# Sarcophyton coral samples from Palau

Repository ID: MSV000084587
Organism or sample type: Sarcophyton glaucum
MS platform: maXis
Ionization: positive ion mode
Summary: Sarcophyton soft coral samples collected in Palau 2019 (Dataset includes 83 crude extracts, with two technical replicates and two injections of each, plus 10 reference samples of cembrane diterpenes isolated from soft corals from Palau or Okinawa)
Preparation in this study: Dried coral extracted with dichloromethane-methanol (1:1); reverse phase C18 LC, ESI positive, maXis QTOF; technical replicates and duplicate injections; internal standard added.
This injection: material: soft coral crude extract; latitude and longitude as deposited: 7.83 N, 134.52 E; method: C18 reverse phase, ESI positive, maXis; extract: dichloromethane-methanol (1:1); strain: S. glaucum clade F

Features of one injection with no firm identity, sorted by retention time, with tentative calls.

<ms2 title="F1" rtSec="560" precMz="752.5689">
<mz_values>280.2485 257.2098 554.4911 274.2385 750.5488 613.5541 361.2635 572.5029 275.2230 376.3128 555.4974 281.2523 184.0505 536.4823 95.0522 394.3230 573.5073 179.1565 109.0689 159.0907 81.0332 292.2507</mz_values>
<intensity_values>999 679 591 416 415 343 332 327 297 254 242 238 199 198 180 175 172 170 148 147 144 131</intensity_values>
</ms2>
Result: Tentative composition C43H78NO9+. This ion alone may not settle the call.

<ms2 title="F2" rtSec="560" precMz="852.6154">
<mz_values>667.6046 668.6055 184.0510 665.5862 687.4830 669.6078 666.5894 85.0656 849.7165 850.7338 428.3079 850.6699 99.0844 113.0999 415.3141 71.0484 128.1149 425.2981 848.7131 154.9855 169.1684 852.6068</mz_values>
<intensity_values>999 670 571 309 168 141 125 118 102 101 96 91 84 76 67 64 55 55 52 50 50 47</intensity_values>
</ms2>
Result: Tentative composition C48H87NO9P+.
Annotated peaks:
- m/z 852.6068 precursor
- m/z 667.6046 C45H79O3+
- m/z 184.0510 C12H8O2+•
- m/z 85.0656 C5H9O+
- m/z 71.0484 C4H7O+

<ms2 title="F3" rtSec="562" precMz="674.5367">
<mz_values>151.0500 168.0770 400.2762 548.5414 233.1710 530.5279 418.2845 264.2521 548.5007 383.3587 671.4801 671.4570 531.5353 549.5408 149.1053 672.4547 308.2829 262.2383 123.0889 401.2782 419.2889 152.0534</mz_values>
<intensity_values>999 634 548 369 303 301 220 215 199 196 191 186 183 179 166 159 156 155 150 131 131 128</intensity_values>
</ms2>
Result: Fragments with one fitting formula: 168.0770 C7H10N3O2+.

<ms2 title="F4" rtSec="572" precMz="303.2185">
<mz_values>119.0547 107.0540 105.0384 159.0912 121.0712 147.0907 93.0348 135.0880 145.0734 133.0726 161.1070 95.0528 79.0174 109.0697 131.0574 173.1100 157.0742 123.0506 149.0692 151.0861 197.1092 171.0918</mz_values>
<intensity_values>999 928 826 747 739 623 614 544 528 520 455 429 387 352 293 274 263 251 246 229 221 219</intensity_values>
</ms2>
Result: Fragments with one fitting formula: 171.0918 C11H11N2+, 161.1070 C10H13N2+, 79.0174 C5H3O+.

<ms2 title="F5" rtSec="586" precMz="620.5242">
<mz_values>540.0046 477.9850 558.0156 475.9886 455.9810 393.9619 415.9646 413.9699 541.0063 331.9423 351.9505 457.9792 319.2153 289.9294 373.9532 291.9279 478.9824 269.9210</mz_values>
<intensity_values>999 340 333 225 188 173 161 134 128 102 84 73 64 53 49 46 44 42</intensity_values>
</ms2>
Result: Likely inorganic or metal-containing ion.

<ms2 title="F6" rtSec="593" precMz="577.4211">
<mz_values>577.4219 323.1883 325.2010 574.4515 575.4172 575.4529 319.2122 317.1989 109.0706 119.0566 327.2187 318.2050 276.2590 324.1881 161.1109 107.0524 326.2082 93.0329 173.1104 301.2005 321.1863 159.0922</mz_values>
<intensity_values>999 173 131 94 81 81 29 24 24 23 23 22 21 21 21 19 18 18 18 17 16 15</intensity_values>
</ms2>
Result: No confident match or formula.

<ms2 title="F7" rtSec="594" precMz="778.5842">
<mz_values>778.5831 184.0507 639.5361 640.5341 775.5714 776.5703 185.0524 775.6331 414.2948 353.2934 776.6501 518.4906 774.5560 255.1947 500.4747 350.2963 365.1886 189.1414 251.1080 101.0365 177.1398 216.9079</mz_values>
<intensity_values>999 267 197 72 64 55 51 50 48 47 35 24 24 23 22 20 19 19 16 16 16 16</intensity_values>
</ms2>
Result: Tentative composition C43H81NNaO9+. This ion alone may not settle the call.

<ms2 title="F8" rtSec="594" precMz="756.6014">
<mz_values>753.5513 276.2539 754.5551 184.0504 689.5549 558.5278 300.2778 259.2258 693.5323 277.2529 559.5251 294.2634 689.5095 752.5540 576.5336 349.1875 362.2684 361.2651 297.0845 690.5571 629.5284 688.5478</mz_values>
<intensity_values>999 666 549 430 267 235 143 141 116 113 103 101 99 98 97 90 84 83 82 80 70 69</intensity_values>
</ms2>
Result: Tentative composition C43H82NO9+. A better scan would help confirm this.

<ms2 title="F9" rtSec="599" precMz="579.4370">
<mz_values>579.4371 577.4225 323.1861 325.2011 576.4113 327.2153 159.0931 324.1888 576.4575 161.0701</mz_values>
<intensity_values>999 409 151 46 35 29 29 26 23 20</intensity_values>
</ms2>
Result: Formula candidates: C33H59N2O6+ (48% of fragment height).

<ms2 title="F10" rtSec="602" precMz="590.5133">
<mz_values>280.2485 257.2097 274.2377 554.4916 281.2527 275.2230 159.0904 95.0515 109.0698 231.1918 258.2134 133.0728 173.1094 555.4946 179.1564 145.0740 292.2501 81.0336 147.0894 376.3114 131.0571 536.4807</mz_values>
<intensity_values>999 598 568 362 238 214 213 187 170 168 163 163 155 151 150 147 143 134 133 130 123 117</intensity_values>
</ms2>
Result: Precursor loses 2 H2O to 554.4916, 3 H2O to 536.4807. Fragments with one fitting formula: 81.0336 C5H5O+.

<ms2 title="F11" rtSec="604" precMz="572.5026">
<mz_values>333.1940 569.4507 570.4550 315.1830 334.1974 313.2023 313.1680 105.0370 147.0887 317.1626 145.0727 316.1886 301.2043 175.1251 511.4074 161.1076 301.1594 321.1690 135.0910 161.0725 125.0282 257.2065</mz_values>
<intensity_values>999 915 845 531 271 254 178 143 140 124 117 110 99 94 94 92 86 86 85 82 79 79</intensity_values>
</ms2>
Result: Fragments with one fitting formula: 161.1076 C10H13N2+.

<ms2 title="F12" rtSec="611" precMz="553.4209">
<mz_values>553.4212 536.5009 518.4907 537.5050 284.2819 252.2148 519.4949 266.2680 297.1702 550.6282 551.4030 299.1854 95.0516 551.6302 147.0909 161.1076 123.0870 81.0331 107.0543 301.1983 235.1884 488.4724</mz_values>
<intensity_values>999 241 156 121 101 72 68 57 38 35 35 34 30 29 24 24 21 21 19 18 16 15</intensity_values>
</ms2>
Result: Fragments with one fitting formula: 161.1076 C10H13N2+, 81.0331 C5H5O+.

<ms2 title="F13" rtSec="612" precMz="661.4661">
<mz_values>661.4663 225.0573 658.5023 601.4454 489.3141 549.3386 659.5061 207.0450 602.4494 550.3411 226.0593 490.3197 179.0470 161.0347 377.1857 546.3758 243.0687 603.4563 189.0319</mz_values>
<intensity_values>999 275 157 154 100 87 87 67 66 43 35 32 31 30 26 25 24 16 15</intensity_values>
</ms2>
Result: Tentative composition C37H66NaO8+.

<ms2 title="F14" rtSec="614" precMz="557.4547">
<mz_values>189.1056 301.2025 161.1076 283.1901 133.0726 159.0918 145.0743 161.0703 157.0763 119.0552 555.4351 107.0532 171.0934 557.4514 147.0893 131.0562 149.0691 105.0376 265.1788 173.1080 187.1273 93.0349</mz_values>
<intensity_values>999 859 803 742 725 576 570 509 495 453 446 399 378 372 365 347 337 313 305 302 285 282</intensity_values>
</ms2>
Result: Fragments with one fitting formula: 161.1076 C10H13N2+, 157.0763 C10H9N2+.

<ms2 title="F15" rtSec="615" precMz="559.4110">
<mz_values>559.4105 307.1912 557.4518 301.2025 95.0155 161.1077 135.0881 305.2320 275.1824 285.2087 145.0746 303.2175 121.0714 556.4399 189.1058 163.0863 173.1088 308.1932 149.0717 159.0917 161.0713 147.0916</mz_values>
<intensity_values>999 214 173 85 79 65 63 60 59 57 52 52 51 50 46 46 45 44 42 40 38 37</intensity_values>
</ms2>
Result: Fragments with one fitting formula: 161.1077 C10H13N2+.

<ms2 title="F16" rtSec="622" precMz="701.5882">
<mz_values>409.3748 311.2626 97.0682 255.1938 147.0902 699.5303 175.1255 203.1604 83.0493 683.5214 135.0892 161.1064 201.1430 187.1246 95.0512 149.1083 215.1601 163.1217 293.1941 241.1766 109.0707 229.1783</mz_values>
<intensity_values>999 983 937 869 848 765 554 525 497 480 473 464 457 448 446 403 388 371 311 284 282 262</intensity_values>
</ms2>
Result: Fragments with one fitting formula: 83.0493 C5H7O+.

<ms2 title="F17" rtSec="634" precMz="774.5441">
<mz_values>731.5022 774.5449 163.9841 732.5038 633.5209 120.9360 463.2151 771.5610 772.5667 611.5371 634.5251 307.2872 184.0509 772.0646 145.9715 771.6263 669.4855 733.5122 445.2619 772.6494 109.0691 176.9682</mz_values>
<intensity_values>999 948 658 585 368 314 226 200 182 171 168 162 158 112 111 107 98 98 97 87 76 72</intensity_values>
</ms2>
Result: Tentative composition C45H77NO7P+. A better scan would help confirm this.

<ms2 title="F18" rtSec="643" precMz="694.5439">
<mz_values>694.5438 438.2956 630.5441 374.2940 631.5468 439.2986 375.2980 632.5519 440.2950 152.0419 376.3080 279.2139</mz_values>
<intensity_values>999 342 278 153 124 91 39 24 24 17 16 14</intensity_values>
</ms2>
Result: Likely inorganic or metal-containing ion. A better scan would help confirm this.

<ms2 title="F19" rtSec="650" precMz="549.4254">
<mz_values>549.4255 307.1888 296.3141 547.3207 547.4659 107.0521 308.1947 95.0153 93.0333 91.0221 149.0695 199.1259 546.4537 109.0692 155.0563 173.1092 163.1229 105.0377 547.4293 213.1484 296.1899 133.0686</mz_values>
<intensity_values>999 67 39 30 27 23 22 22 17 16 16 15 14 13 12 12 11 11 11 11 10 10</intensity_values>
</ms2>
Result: Fragments with one fitting formula: 163.1229 C10H15N2+, 93.0333 C6H5O+.

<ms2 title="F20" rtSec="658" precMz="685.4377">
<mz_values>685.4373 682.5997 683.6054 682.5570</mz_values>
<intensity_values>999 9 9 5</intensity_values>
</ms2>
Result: Ion formula C42H63NaO4P+; adduct and structure open. This ion alone may not settle the call.

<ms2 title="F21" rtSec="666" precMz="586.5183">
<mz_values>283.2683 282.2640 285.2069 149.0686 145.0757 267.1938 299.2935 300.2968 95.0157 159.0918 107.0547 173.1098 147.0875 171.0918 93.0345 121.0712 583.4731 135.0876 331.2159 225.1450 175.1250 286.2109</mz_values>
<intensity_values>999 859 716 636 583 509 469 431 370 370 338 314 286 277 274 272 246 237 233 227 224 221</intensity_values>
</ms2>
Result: Fragments with one fitting formula: 171.0918 C11H11N2+, 145.0757 C9H9N2+.

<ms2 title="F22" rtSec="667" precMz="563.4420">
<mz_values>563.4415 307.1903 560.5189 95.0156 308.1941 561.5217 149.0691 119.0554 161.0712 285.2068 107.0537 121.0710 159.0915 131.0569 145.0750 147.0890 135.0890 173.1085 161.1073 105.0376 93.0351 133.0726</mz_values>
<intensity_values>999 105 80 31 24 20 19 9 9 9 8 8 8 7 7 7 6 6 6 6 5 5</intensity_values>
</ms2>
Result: Fragments with one fitting formula: 161.1073 C10H13N2+.
